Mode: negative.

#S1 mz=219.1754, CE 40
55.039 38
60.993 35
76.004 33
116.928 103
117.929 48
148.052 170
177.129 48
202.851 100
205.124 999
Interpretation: Ion formula probably C15H23O-. Much of the strong signal is not assigned to this ion. Observed at 5.9 min.

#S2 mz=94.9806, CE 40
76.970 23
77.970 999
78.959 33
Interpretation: Ion formula probably CH3O3S-. This spectrum alone may not be enough to confirm it. Much of the strong signal is not assigned to this ion. Observed at 5.9 min.

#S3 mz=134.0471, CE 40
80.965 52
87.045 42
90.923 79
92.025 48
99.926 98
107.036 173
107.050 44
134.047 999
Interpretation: Precursor loses HCN to 107.036. Observed at 5.9 min.

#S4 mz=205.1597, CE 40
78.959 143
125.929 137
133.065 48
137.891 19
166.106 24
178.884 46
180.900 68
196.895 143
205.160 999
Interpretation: Ion formula probably C14H21O-. This spectrum alone may not be enough to confirm it. Observed at 5.9 min.

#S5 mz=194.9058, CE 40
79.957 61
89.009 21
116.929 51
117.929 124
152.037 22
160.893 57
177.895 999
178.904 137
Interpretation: Reads as inorganic or metal-containing ion. Observed at 5.9 min.

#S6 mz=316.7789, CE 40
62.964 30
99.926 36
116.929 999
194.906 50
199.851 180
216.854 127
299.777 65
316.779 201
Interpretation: Reads as inorganic or metal-containing ion. Observed at 5.9 min.

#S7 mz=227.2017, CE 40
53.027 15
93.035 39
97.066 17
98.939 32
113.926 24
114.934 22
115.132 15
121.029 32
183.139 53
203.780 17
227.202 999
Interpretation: Ion C14H27O2-, likely [M-H]- of C14H28O2; structure open. Observed at 5.8 min.

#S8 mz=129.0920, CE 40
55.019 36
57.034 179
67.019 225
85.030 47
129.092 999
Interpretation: Ion C7H13O2-, likely [M-H]- of C7H14O2; structure open. The spectrum may be mixed. Observed at 5.8 min.
Fragment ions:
  55.019: C3H3O- (loss of C4H10O)
  57.034: C3H5O- (loss of C4H8O)
  67.019: C4H3O- (loss of C3H10O)
  85.030: C4H5O2- (loss of C3H8)
  129.092: C7H13O2- (precursor)

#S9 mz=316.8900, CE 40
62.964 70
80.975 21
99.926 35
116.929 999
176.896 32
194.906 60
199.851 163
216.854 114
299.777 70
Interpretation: Reads as inorganic or metal-containing ion. The spectrum may be mixed. Observed at 5.9 min.

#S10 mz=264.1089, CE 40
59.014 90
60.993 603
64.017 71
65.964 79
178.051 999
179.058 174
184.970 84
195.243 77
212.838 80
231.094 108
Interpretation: Ion formula probably C10H18NO7-. Observed at 5.9 min.
Fragment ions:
  59.014: C2H3O2-
  60.993: CHO3-
  178.051: C9H8NO3- (loss of CH10O4)
  179.058: C9H9NO3-•

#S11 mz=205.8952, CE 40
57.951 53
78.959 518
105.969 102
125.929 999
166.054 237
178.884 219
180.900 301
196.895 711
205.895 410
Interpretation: Reads as inorganic or metal-containing ion. Observed at 5.9 min.

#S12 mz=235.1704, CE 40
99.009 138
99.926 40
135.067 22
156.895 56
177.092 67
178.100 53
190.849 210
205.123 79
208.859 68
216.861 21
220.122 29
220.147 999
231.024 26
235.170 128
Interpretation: Ion C15H23O2-, likely [M-H]- of C15H24O2; structure open. This scan alone may not settle the call. The spectrum may be mixed. Observed at 5.9 min.
Ranked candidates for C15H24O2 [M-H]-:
  2,6-di-tert-butyl-4-methoxyphenol, COc1cc(C(C)(C)C)c(O)c(C(C)(C)C)c1 0.35
  2,5-Di-tert-butyl-4-methoxyphenol, COc1cc(C(C)(C)C)c(O)cc1C(C)(C)C 0.26
  3,5-ditert-butyl-4-methoxyphenol, COc1c(C(C)(C)C)cc(O)cc1C(C)(C)C 0.04
  2,3-ditert-butyl-4-methoxyphenol, COc1ccc(O)c(C(C)(C)C)c1C(C)(C)C 0.04
  not listed 0.31
Fragment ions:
  177.092: C11H13O2- (loss of C4H10)
  205.123: C13H17O2- (loss of C2H6)
  220.147: C14H20O2-•
  235.170: C15H23O2- (precursor)

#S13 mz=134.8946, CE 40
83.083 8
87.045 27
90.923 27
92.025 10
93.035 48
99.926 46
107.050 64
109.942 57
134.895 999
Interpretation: No annotation. Observed at 5.9 min.

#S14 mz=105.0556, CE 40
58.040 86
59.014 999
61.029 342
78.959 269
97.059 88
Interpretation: [M-H]- of C4H10O3; a weak lead is Diethylene glycol, OCCOCCO or something close to it. Likely class: Organooxygen compounds. Observed at 5.9 min.
Ranked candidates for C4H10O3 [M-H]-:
  Diethylene glycol, OCCOCCO 0.49
  not listed 0.51
Fragment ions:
  59.014: C2H3O2- (loss of C2H6O)
  61.029: C2H5O2- (loss of C2H4O)

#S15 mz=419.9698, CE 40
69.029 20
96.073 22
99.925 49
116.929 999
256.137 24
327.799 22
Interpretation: Reads as inorganic or metal-containing ion. Observed at 5.9 min.

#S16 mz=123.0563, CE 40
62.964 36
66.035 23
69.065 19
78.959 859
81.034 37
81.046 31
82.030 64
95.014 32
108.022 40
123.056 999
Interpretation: Ion C6H7N2O-, likely [M-H]- of C6H8N2O; structure open. The spectrum may be mixed. Observed at 5.8 min.

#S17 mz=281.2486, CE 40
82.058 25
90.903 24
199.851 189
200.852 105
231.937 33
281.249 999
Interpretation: Ion formula C18H33O2-; adduct and structure open. Observed at 5.9 min.

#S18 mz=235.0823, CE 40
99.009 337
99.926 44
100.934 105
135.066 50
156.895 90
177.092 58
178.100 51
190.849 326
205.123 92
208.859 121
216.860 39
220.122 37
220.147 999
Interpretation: Ion formula C9H15O7-; adduct and structure open. Much of the strong signal is not assigned to this ion. The spectrum may be mixed. Observed at 5.8 min.

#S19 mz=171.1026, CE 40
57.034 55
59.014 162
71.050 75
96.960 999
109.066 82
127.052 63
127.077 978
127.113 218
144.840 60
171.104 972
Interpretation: Ion formula probably C9H15O3-. The spectrum may be mixed. Observed at 5.9 min.
Fragment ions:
  57.034: C3H5O-
  59.014: C2H3O2-
  71.050: C4H7O-
  109.066: C7H9O- (loss of C2H6O2)
  127.077: C7H11O2- (loss of C2H4O)
  127.113: C8H15O- (loss of CO2)
  171.104: C9H15O3- (precursor)

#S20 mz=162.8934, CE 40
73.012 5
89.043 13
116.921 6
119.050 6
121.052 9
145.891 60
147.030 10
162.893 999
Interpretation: No confident match or formula. Observed at 5.8 min.

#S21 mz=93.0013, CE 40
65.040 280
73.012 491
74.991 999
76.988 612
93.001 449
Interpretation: Ion formula probably C2H5O2S-. This ion alone may not settle the call. The spectrum may be mixed. Observed at 5.8 min.

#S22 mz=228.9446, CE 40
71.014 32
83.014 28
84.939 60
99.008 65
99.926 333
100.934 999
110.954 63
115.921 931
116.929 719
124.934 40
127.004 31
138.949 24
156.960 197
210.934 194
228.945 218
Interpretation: Reads as inorganic or metal-containing ion. Observed at 5.9 min.

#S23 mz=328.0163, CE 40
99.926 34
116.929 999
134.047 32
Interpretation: Reads as inorganic or metal-containing ion. This scan alone may not settle the call. Observed at 5.8 min.

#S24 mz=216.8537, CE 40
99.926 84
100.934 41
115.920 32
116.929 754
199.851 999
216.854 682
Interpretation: Reads as inorganic or metal-containing ion. Observed at 5.9 min.

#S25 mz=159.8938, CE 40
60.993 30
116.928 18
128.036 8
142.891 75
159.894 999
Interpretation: Reads as inorganic or metal-containing ion. This scan alone may not settle the call. Observed at 5.9 min.

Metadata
Instrument: Thermo Q Exactive HF-X Orbitrap
Preparation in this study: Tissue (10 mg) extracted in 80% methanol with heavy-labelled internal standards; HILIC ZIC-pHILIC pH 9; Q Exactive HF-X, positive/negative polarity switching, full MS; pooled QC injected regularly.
Run type: pooled QC
Method: data-dependent MS/MS, negative mode
Sample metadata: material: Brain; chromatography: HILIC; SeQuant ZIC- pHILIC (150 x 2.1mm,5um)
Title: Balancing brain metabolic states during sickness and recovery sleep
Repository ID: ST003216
